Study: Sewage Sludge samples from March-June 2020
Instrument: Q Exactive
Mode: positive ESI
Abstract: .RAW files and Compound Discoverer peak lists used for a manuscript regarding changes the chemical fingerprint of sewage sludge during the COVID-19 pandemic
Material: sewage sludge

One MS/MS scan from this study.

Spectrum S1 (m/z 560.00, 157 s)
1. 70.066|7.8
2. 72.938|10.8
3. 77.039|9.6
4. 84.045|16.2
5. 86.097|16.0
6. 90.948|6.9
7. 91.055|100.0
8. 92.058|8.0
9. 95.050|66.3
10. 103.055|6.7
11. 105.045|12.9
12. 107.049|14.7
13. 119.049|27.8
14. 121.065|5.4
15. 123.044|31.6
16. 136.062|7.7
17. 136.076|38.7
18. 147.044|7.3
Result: Likely inorganic or metal-containing ion. A better scan would help confirm this.
